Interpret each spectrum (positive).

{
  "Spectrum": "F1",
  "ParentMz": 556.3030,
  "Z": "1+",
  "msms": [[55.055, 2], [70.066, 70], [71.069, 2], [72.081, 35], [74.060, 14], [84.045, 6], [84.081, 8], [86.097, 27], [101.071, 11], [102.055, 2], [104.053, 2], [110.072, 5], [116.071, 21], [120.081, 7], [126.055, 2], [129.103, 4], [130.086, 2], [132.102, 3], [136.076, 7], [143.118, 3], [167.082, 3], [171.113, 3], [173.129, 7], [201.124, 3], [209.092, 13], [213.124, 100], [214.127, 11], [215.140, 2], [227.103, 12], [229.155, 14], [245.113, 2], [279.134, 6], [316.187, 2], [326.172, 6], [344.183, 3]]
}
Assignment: Fragments with one fitting formula: 116.071 C5H10NO2+, 101.071 C4H9N2O+, 86.097 C5H12N+, 84.081 C5H10N+, 84.045 C4H6NO+, 74.060 C3H8NO+, 72.081 C4H10N+, 70.066 C4H8N+. Commonly read as 86.097 (leucine or isoleucine immonium), 70.066 (proline immonium), though other structures fit. No confident formula. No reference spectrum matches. Elutes at 2.3 min.

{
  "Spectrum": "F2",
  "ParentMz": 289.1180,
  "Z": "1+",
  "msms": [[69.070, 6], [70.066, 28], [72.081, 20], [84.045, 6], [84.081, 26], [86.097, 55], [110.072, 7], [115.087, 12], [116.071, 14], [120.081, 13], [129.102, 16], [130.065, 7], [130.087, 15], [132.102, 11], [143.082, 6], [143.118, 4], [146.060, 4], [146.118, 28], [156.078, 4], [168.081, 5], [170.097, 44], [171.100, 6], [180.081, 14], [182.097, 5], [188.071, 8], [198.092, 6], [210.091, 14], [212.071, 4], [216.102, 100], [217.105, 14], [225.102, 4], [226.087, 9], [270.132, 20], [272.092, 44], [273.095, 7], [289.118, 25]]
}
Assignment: Ion C15H17N2O4+, likely [M+H]+ of C15H16N2O4; structure open. This scan alone may not settle the call. Elutes at 2.0 min.
Chance of each structure for C15H16N2O4 [M+H]+: O=C(O)CCC1NC(C(=O)O)Cc2c1[nH]c1ccccc21, p=31% | none of these, p=69%
Peaks: 69.070 C5H9+ | 70.066 C4H8N+ | 72.081 C4H10N+ | 84.045 C4H6NO+ | 84.081 C5H10N+ | 86.097 C5H12N+ | 115.087 C5H11N2O+ (loss of C10H6O3) | 116.071 C5H10NO2+ (loss of C10H7NO2) | 130.065 C9H8N+ (loss of C6H9NO4) | 130.087 C6H12NO2+ (loss of C9H5NO2) | 143.082 C6H11N2O2+ (loss of C9H6O2) | 168.081 C12H10N+ (loss of C3H7NO4) | 170.097 C12H12N+ (loss of C3H5NO4) | 180.081 C13H10N+ (loss of C2H7NO4) | 182.097 C13H12N+ (loss of C2H5NO4) | 188.071 C11H10NO2+ (loss of C4H7NO2) | 198.092 C13H12NO+ (loss of C2H5NO3) | 210.091 C14H12NO+ (loss of CH5NO3) | 212.071 C13H10NO2+ (loss of C2H7NO2) | 216.102 C13H14NO2+ (loss of C2H3NO2) | 225.102 C14H13N2O+ (loss of CH2O2 + H2O) | 226.087 C14H12NO2+ (loss of CH5NO2) | 272.092 C15H14NO4+ (loss of NH3) | 289.118 precursor

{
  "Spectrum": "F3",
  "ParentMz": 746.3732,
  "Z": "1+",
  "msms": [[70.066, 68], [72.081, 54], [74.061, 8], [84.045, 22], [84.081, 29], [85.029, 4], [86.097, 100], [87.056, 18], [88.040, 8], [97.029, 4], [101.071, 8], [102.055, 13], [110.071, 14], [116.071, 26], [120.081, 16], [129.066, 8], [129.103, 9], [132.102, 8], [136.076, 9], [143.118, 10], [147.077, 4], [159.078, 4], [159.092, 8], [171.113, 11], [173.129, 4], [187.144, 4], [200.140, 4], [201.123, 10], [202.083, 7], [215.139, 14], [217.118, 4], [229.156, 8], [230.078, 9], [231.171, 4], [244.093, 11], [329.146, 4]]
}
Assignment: Fragments with one fitting formula: 129.066 C5H9N2O2+, 116.071 C5H10NO2+, 102.055 C4H8NO2+, 101.071 C4H9N2O+, 88.040 C3H6NO2+, 87.056 C3H7N2O+, 86.097 C5H12N+, 84.081 C5H10N+, 84.045 C4H6NO+, 74.061 C3H8NO+, 72.081 C4H10N+, 70.066 C4H8N+. Commonly read as 86.097 (leucine or isoleucine immonium), 84.081 (lysine or pipecolate immonium), 84.045 (glutamate or glutamine fragment), though other structures fit. No confident formula. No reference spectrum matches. Elutes at 2.3 min.

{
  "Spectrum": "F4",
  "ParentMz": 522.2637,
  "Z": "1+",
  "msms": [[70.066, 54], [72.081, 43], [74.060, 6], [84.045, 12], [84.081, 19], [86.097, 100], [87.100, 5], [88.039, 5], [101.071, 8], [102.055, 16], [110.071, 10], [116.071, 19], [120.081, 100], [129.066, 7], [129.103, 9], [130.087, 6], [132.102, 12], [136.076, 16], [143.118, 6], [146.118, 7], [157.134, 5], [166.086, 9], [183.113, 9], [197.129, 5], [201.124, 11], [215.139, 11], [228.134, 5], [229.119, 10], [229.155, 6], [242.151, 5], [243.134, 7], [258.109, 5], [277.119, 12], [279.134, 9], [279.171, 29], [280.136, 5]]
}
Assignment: Fragments with one fitting formula: 129.066 C5H9N2O2+, 116.071 C5H10NO2+, 102.055 C4H8NO2+, 101.071 C4H9N2O+, 88.039 C3H6NO2+, 86.097 C5H12N+, 84.081 C5H10N+, 84.045 C4H6NO+, 74.060 C3H8NO+, 72.081 C4H10N+, 70.066 C4H8N+. Commonly read as 86.097 (leucine or isoleucine immonium), 84.081 (lysine or pipecolate immonium), 70.066 (proline immonium), though other structures fit. No confident formula. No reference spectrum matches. Elutes at 2.3 min.

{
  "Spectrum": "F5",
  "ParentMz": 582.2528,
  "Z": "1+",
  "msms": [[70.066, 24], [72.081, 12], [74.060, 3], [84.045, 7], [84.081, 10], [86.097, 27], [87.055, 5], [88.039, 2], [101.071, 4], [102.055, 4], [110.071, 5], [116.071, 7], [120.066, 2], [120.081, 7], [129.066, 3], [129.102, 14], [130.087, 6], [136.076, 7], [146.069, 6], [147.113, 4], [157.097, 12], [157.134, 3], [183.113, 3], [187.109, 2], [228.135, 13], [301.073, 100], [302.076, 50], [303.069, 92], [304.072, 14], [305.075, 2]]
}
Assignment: Fragments with one fitting formula: 116.071 C5H10NO2+, 86.097 C5H12N+, 84.081 C5H10N+, 84.045 C4H6NO+, 72.081 C4H10N+, 70.066 C4H8N+. Commonly read as 86.097 (leucine or isoleucine immonium), 70.066 (proline immonium), though other structures fit. No confident formula. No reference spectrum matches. Elutes at 2.1 min.

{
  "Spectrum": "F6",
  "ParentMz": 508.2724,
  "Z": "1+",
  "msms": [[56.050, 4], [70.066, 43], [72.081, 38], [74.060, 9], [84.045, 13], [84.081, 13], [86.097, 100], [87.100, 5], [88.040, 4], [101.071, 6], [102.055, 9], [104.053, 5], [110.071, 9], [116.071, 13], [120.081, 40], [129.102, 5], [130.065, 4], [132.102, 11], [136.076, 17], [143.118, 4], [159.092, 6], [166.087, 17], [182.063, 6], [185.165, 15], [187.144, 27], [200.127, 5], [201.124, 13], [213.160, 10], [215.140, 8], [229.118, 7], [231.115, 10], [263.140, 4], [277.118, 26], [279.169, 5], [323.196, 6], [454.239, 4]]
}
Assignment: Fragments with one fitting formula: 159.092 C10H11N2+, 116.071 C5H10NO2+, 102.055 C4H8NO2+, 101.071 C4H9N2O+, 86.097 C5H12N+, 84.081 C5H10N+, 84.045 C4H6NO+, 74.060 C3H8NO+, 72.081 C4H10N+, 70.066 C4H8N+. Commonly read as 86.097 (leucine or isoleucine immonium), 70.066 (proline immonium), though other structures fit. No confident formula. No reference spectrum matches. Elutes at 2.6 min.

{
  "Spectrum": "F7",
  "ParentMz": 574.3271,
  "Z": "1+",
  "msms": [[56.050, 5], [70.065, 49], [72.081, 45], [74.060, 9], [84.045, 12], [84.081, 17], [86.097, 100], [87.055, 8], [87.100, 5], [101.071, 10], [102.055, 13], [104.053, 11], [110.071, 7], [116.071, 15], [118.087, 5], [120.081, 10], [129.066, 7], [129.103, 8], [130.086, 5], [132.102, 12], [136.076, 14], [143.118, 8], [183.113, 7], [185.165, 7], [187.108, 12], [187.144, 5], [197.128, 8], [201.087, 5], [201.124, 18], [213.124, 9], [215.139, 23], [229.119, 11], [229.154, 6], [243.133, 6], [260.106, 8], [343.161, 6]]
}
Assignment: Fragments with one fitting formula: 129.066 C5H9N2O2+, 118.087 C5H12NO2+, 116.071 C5H10NO2+, 102.055 C4H8NO2+, 101.071 C4H9N2O+, 87.055 C3H7N2O+, 86.097 C5H12N+, 84.081 C5H10N+, 84.045 C4H6NO+, 74.060 C3H8NO+, 72.081 C4H10N+, 70.065 C4H8N+, 56.050 C3H6N+. Commonly read as 86.097 (leucine or isoleucine immonium), 84.081 (lysine or pipecolate immonium), 70.065 (proline immonium), though other structures fit. No confident formula. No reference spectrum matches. Elutes at 2.4 min.

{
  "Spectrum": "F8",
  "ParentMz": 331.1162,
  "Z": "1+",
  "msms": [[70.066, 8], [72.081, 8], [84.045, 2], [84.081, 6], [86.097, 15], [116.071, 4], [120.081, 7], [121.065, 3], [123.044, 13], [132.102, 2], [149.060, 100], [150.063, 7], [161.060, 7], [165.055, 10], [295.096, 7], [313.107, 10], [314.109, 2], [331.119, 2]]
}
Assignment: Losses from the precursor: H2O to 313.107. Fragments with one fitting formula: 86.097 C5H12N+, 84.081 C5H10N+, 72.081 C4H10N+, 70.066 C4H8N+. Commonly read as 86.097 (leucine or isoleucine immonium), though other structures fit. No confident formula. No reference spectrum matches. Elutes at 2.6 min.

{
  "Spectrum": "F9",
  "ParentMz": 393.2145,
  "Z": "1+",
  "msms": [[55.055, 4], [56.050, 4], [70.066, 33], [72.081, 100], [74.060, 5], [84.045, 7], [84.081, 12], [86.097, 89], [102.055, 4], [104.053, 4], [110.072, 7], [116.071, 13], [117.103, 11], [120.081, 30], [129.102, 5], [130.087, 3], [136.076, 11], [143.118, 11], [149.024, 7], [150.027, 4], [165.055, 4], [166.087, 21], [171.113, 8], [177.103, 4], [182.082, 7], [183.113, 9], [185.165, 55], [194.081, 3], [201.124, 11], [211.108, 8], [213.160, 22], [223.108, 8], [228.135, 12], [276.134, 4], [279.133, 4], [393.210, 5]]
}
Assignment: [M+H]+ of C19H28N4O5; probably Val-Gln-Phe, CC(C)C(N)C(=O)NC(CCC(N)=O)C(=O)NC(Cc1ccccc1)C(=O)O or a near isomer. Elutes at 2.1 min.
Chance of each structure for C19H28N4O5 [M+H]+: Val-Gln-Phe, CC(C)C(N)C(=O)NC(CCC(N)=O)C(=O)NC(Cc1ccccc1)C(=O)O, p=73% | none of these, p=27%
Peaks: 56.050 C3H6N+ | 70.066 C4H8N+ | 72.081 C4H10N+ | 74.060 C3H8NO+ | 84.045 C4H6NO+ | 84.081 C5H10N+ | 86.097 C5H12N+ | 110.072 C5H8N3+ | 116.071 C5H10NO2+ | 117.103 C5H13N2O+ | 129.102 C6H13N2O+ | 136.076 C8H10NO+ | 143.118 C7H15N2O+ | 149.024 C8H5O3+ | 166.087 C9H12NO2+ | 171.113 C8H15N2O2+ | 177.103 C10H13N2O+ | 182.082 C9H12NO3+ | 183.113 C9H15N2O2+ | 185.165 C10H21N2O+ | 201.124 C9H17N2O3+ (loss of C10H12N2O2) | 211.108 C10H15N2O3+ (loss of C9H14N2O2) | 213.160 C11H21N2O2+ (loss of C8H8N2O3) | 223.108 C11H15N2O3+ (loss of C8H14N2O2) | 228.135 C10H18N3O3+ (loss of C9H11NO2) | 276.134 C14H18N3O3+ (loss of C5H11NO2) | 393.210 precursor

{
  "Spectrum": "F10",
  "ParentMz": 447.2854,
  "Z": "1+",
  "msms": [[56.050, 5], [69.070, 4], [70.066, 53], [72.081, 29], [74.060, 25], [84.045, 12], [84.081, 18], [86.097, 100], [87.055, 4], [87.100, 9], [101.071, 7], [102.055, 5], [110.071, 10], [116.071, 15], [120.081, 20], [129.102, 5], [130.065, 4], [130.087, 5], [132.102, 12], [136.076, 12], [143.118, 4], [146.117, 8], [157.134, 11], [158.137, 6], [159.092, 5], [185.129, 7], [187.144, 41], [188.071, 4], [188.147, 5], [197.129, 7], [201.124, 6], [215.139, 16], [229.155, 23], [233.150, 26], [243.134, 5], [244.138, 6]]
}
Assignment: Ion C20H39N4O7+, likely [M+H]+ of C20H38N4O7; structure open. Elutes at 2.5 min.
Peaks: 56.050 C3H6N+ | 70.066 C4H8N+ | 72.081 C4H10N+ | 74.060 C3H8NO+ | 84.045 C4H6NO+ | 84.081 C5H10N+ | 86.097 C5H12N+ | 101.071 C4H9N2O+ | 102.055 C4H8NO2+ | 110.071 C5H8N3+ | 116.071 C5H10NO2+ | 129.102 C6H13N2O+ | 130.087 C6H12NO2+ | 132.102 C6H14NO2+ | 136.076 C8H10NO+ | 143.118 C7H15N2O+ | 146.117 C7H16NO2+ | 157.134 C8H17N2O+ | 159.092 C10H11N2+ | 185.129 C9H17N2O2+ | 187.144 C9H19N2O2+ | 188.071 C11H10NO2+ | 197.129 C10H17N2O2+ | 201.124 C9H17N2O3+ | 215.139 C10H19N2O3+ | 229.155 C11H21N2O3+ | 233.150 C10H21N2O4+ | 243.134 C11H19N2O4+

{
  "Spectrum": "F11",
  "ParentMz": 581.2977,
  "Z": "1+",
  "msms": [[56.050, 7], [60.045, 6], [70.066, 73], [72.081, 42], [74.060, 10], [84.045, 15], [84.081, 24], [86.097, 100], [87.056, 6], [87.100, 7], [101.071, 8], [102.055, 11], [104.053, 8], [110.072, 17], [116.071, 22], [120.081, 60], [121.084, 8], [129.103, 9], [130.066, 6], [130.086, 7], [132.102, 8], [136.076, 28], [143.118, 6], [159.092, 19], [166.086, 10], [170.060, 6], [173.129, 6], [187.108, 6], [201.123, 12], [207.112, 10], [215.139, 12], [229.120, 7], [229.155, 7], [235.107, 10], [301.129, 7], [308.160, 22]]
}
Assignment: Fragments with one fitting formula: 159.092 C10H11N2+, 130.066 C9H8N+, 116.071 C5H10NO2+, 102.055 C4H8NO2+, 101.071 C4H9N2O+, 87.056 C3H7N2O+, 86.097 C5H12N+, 84.081 C5H10N+, 84.045 C4H6NO+, 74.060 C3H8NO+, 72.081 C4H10N+, 70.066 C4H8N+, 60.045 C2H6NO+, 56.050 C3H6N+. Commonly read as 159.092 (tryptophan immonium), 86.097 (leucine or isoleucine immonium), 84.081 (lysine or pipecolate immonium), though other structures fit. No confident formula. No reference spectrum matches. Elutes at 2.5 min.

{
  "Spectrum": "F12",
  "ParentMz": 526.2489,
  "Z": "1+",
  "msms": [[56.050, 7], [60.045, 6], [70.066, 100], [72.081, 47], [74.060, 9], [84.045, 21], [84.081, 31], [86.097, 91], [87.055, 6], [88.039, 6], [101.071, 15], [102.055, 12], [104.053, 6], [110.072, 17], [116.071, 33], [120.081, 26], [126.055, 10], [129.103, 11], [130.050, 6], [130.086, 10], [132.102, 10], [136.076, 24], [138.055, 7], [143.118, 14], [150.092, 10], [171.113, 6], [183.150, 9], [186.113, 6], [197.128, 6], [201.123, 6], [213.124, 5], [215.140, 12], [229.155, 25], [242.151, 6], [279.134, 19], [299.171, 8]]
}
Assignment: Fragments with one fitting formula: 150.092 C9H12NO+, 130.050 C5H8NO3+, 116.071 C5H10NO2+, 102.055 C4H8NO2+, 101.071 C4H9N2O+, 88.039 C3H6NO2+, 87.055 C3H7N2O+, 86.097 C5H12N+, 84.081 C5H10N+, 84.045 C4H6NO+, 74.060 C3H8NO+, 72.081 C4H10N+, 70.066 C4H8N+, 60.045 C2H6NO+, 56.050 C3H6N+. Commonly read as 86.097 (leucine or isoleucine immonium), 84.081 (lysine or pipecolate immonium), 84.045 (glutamate or glutamine fragment), though other structures fit. No confident formula. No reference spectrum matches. Elutes at 2.2 min.

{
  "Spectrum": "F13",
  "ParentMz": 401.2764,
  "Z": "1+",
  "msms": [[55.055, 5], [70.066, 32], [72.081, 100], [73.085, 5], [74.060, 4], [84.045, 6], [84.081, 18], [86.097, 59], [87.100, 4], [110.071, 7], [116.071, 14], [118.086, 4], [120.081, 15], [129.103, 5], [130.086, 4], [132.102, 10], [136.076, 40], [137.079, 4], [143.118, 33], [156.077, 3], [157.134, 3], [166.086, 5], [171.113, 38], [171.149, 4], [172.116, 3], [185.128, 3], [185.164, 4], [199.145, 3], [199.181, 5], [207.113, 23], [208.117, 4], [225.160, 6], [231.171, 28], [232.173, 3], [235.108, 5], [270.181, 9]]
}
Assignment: [M+H]+ of C19H36N4O5; a weak lead is CCC(C)C(NC(=O)C(NC(=O)C(C)NC(=O)C(N)C(C)C)C(C)C)C(=O)O or something close to it. Elutes at 2.3 min.
Peaks: 55.055 C4H7+ | 70.066 C4H8N+ | 72.081 C4H10N+ | 84.045 C4H6NO+ | 84.081 C5H10N+ | 86.097 C5H12N+ | 110.071 C5H8N3+ | 116.071 C5H10NO2+ | 129.103 C6H13N2O+ | 130.086 C6H12NO2+ | 132.102 C6H14NO2+ | 136.076 C8H10NO+ | 143.118 C7H15N2O+ | 166.086 C9H12NO2+ | 171.113 C8H15N2O2+ | 171.149 C9H19N2O+ | 185.164 C10H21N2O+ | 199.181 C11H23N2O+ | 207.113 C11H15N2O2+ (loss of C8H22N2O3) | 225.160 C12H21N2O2+ (loss of C7H16N2O3) | 231.171 C11H23N2O3+ (loss of C8H14N2O2) | 270.181 C13H24N3O3+ (loss of C6H13NO2)

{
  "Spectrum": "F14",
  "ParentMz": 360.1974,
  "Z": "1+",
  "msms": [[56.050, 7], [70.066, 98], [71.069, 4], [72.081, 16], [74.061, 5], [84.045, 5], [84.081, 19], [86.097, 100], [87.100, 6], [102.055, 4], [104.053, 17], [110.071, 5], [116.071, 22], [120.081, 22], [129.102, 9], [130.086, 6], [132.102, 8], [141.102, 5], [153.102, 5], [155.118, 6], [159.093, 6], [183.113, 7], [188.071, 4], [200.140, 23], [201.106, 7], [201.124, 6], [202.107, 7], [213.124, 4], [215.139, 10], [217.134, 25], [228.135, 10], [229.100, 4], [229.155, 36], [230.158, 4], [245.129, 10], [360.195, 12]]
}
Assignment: Ion formula probably C16H30N3O4S+. This scan alone may not settle the call. Elutes at 2.2 min.
Peaks: 56.050 C3H6N+ | 70.066 C4H8N+ | 72.081 C4H10N+ | 74.061 C3H8NO+ | 84.045 C4H6NO+ | 84.081 C5H10N+ | 86.097 C5H12N+ | 102.055 C4H8NO2+ | 104.053 C4H10NS+ | 110.071 C5H8N3+ | 116.071 C5H10NO2+ | 129.102 C6H13N2O+ | 130.086 C6H12NO2+ | 132.102 C6H14NO2+ | 141.102 C7H13N2O+ | 153.102 C8H13N2O+ | 155.118 C8H15N2O+ | 159.093 C10H11N2+ | 183.113 C9H15N2O2+ (loss of C7H15NO2S) | 188.071 C11H10NO2+ (loss of C5H20N2O2S) | 200.140 C9H18N3O2+ (loss of C7H12O2S) | 201.106 C9H17N2OS+ (loss of C7H13NO3) | 201.124 C9H17N2O3+ (loss of C7H13NOS) | 202.107 C9H16NO4+ (loss of C7H14N2S) | 213.124 C10H17N2O3+ (loss of C6H13NOS) | 215.139 C10H19N2O3+ (loss of C6H11NOS) | 217.134 C13H17N2O+ (loss of C3H13NO3S) | 228.135 C10H18N3O3+ (loss of C6H12OS) | 229.100 C10H17N2O2S+ (loss of C6H13NO2) | 229.155 C11H21N2O3+ (loss of C5H9NOS) | 245.129 C14H17N2O2+ (loss of C2H13NO2S) | 360.195 precursor

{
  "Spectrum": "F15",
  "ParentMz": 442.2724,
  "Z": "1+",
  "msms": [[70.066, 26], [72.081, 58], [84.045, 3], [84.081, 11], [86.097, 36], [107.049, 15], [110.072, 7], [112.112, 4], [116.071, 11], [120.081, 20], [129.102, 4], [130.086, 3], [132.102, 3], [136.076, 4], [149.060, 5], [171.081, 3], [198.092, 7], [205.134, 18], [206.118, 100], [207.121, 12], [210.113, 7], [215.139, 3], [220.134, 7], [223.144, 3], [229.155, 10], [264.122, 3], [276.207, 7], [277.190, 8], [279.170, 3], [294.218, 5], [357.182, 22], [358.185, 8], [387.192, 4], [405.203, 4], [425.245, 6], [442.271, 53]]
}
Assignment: Ion C25H36N3O4+, likely [M+H]+ of C25H35N3O4; structure open. Class: Phenols. Elutes at 2.3 min.
Chance of each structure for C25H35N3O4 [M+H]+: NCCCCN(CCCNC(=O)CCc1ccc(O)cc1)C(=O)CCc1ccc(O)cc1 (in silico), p=9% | O=C(CCc1ccc(O)cc1)NCCCCNCCCNC(=O)CCc1ccc(O)cc1 (in silico), p=5% | none of these, p=86%
Peaks: 70.066 C4H8N+ | 72.081 C4H10N+ | 84.081 C5H10N+ | 86.097 C5H12N+ | 107.049 C7H7O+ | 110.072 C5H8N3+ | 116.071 C5H10NO2+ | 149.060 C9H9O2+ | 198.092 C13H12NO+ | 205.134 C12H17N2O+ | 206.118 C12H16NO2+ | 210.113 C11H16NO3+ | 220.134 C13H18NO2+ | 229.155 C11H21N2O3+ | 276.207 C16H26N3O+ (loss of C9H10O3) | 277.190 C16H25N2O2+ (loss of C9H11NO2) | 294.218 C16H28N3O2+ (loss of C9H8O2) | 357.182 C20H25N2O4+ (loss of C5H11N) | 425.245 C25H33N2O4+ (loss of NH3) | 442.271 precursor

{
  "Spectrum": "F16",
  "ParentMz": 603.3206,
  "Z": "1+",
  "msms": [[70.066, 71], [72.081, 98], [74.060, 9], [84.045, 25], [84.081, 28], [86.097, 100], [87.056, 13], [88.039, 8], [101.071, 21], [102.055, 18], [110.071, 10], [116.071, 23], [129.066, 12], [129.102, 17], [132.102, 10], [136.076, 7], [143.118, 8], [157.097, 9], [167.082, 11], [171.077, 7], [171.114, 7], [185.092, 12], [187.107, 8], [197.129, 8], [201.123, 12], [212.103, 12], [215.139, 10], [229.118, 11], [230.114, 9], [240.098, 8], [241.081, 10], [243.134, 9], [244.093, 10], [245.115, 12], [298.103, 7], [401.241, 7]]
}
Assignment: Fragments with one fitting formula: 136.076 C8H10NO+, 129.066 C5H9N2O2+, 116.071 C5H10NO2+, 102.055 C4H8NO2+, 101.071 C4H9N2O+, 88.039 C3H6NO2+, 87.056 C3H7N2O+, 86.097 C5H12N+, 84.081 C5H10N+, 84.045 C4H6NO+, 74.060 C3H8NO+, 72.081 C4H10N+, 70.066 C4H8N+. Commonly read as 86.097 (leucine or isoleucine immonium), 84.081 (lysine or pipecolate immonium), 84.045 (glutamate or glutamine fragment), though other structures fit. No confident formula. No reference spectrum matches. Elutes at 2.0 min.

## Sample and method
Organism or sample type: Mus musculus
Instrument: QExactive
Sample metadata: material: feces; time: 2 weeks; strain: DBA/2J
Title: Mouse Paroxetine administration
Repository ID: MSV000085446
